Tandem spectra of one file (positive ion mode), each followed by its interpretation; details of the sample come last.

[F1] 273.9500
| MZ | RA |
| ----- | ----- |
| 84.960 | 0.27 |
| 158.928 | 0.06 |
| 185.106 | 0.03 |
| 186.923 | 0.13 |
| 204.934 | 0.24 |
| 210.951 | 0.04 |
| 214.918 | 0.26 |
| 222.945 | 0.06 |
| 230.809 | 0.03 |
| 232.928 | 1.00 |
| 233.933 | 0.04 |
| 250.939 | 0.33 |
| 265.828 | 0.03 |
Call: Likely inorganic or metal-containing ion. tR 11 s.

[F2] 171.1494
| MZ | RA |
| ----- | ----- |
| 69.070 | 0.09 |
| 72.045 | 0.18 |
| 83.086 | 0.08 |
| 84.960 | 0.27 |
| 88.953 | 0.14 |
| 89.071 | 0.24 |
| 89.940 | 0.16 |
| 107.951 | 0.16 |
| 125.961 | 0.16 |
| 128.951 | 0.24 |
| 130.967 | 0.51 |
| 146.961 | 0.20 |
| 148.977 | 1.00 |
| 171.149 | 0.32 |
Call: Tentative composition C9H19N2O+. Some main peaks are unassigned, so the spectrum may be mixed. tR 13 s.

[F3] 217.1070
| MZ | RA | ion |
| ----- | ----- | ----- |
| 55.055 | 0.15 | C4H7+ (loss of C6H10O5) |
| 83.049 | 0.13 | C5H7O+ (loss of C5H10O4) |
| 89.060 | 0.20 | C4H9O2+ (loss of C6H8O3) |
| 101.060 | 0.14 | C5H9O2+ (loss of C5H8O3) |
| 111.044 | 0.62 | C6H7O2+ (loss of C4H10O3) |
| 129.055 | 0.23 | C6H9O3+ (loss of C4H8O2) |
| 155.070 | 0.99 | C8H11O3+ (loss of C2H6O2) |
| 156.074 | 0.06 |  |
| 173.081 | 0.92 | C8H13O4+ (loss of C2H4O) |
| 174.085 | 0.11 |  |
| 176.934 | 0.10 |  |
| 194.944 | 0.80 |  |
| 199.097 | 0.11 | C10H15O4+ (loss of H2O) |
| 217.107 | 1.00 | C10H17O5+ (precursor) |
Call: Tentatively Lactone G (AA-DEG), O=C1CCCCC(=O)OCCOCCO1 or a related isomer (C10H16O5, [M+H]+). tR 13 s.
Structure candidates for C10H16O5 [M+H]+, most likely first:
Lactone G (AA-DEG), O=C1CCCCC(=O)OCCOCCO1, p=0.38
none of these, p=0.62

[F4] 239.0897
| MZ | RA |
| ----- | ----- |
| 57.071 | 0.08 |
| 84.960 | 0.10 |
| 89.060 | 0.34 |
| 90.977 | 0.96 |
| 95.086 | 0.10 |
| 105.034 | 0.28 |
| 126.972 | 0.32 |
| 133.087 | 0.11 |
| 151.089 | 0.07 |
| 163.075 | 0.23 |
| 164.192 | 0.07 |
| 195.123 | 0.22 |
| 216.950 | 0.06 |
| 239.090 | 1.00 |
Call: Fragments with one fitting formula: 95.086 C7H11+, 89.060 C4H9O2+, 57.071 C4H9+. Commonly read as 89.060 (polyethylene glycol unit), though other structures fit. No confident formula. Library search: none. tR 14 s.

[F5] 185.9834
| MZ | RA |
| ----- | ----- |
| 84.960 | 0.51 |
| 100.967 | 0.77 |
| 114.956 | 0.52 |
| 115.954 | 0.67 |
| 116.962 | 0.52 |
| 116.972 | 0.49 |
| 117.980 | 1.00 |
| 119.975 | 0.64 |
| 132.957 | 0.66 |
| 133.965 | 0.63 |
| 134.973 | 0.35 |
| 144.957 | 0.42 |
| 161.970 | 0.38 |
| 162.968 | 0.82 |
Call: Likely inorganic or metal-containing ion. tR 15 s.

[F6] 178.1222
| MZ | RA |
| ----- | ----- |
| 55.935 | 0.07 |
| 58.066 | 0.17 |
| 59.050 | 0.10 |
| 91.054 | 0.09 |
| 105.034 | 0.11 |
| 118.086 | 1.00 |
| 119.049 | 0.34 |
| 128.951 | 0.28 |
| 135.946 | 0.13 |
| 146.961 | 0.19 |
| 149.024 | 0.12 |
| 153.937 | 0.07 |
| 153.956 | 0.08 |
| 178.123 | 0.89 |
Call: Tentative composition C11H16NO+. Some main peaks are unassigned, so the spectrum may be mixed. tR 16 s.

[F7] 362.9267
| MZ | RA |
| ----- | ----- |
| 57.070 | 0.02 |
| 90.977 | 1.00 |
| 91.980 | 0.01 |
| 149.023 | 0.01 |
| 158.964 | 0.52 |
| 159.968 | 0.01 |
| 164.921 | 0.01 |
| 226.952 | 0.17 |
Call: Reads as salt cluster ion (C5H5O10Na6+). tR 16 s.

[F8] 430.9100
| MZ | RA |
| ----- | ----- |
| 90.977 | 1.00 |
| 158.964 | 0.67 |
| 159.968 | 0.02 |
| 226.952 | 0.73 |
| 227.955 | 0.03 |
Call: Likely inorganic or metal-containing ion. tR 16 s.

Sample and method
Acquired on: Q Exactive
This injection: run type: standard; material: sulfa drug standard mix (sulfamethazine, sulfamethizole, sulfachloropyridazine, amitriptyline, coumarin 314)
Data set: ONR RatStudy
Keywords: Sleep Deprivation
Accession: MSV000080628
